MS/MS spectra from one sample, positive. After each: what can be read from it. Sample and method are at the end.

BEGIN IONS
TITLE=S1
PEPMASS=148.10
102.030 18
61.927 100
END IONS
Reads as inorganic or metal-containing ion. A better scan would help confirm this. Confidence 0.78. RT 11.1 min.

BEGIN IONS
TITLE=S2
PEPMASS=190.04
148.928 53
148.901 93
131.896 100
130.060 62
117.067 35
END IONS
Reads as inorganic or metal-containing ion. A better scan would help confirm this. Confidence 0.78. RT 11.1 min.

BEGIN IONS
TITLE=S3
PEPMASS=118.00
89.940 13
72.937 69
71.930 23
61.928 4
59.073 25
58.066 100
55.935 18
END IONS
Reads as inorganic or metal-containing ion. Confidence 0.80. RT 11.1 min.

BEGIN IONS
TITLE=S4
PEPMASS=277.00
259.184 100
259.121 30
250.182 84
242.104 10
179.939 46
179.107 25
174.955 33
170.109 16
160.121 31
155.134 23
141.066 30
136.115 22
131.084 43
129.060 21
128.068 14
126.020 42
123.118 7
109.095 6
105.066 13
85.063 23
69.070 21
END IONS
Reads as inorganic or metal-containing ion. A better scan would help confirm this. Confidence 0.78. RT 11.1 min.

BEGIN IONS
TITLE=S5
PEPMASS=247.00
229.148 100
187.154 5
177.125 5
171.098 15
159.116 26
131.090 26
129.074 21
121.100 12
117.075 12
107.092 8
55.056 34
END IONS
Reads as inorganic or metal-containing ion. A better scan would help confirm this. Confidence 0.78. RT 11.1 min.

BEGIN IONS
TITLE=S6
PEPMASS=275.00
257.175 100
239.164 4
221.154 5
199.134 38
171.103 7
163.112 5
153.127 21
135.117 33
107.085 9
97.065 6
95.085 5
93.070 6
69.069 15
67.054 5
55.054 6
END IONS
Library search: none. No confident formula. Small ions: 67.054 C5H7+, 55.054 C4H7+. RT 11.1 min.

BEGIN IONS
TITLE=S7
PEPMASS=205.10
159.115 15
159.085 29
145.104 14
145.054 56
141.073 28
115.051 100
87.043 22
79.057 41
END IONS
Reads as inorganic or metal-containing ion. A better scan would help confirm this. Confidence 0.78. The spectrum may be mixed. RT 11.1 min.

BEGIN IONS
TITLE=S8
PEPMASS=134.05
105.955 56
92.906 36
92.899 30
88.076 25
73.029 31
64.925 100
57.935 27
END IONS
Reads as inorganic or metal-containing ion. Confidence 0.80. RT 11.1 min.

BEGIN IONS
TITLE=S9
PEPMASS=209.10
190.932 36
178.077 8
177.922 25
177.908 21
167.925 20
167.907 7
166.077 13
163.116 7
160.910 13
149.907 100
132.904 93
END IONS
Reads as inorganic or metal-containing ion. Confidence 0.80. RT 11.1 min.

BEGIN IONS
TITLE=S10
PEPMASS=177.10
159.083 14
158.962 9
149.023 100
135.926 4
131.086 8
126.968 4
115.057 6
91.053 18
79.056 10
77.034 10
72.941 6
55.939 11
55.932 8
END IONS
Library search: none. No confident formula. RT 11.1 min.

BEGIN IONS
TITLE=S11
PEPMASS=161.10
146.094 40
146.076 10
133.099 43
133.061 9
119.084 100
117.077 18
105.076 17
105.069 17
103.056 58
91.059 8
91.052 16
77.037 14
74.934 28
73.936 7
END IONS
Reads as inorganic or metal-containing ion. A better scan would help confirm this. Confidence 0.78. RT 11.1 min.

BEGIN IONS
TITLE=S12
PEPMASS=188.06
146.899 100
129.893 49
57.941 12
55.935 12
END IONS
Reads as inorganic or metal-containing ion. A better scan would help confirm this. Confidence 0.78. RT 11.1 min.

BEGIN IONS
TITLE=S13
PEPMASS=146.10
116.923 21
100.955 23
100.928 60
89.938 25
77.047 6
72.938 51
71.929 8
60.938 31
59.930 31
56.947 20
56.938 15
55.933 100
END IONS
Reads as inorganic or metal-containing ion. Confidence 0.80. RT 11.1 min.

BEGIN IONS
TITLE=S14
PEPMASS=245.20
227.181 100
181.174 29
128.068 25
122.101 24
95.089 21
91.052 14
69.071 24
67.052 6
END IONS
Reads as inorganic or metal-containing ion. A better scan would help confirm this. Confidence 0.78. RT 11.1 min.

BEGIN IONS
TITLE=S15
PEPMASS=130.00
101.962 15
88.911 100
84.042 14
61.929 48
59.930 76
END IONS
Reads as inorganic or metal-containing ion. Confidence 0.80. RT 11.1 min.

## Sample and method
Organism or sample type: Mus musculus
MS platform: ABI Sciex 5600 TripleTOF
Preparation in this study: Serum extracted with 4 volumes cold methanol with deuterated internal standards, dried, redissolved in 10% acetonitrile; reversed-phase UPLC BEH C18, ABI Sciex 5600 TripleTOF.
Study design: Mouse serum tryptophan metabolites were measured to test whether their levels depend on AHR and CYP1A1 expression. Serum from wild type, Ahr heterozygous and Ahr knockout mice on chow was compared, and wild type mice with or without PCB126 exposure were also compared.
Run details: genotype: Ahr knockout (Ahr-/-); treatment: none (chow diet); material: serum; chromatography: Reversed phase; ACQUITY UPLC BEH C18 (100 x 2.1mm,1.7um)
Title: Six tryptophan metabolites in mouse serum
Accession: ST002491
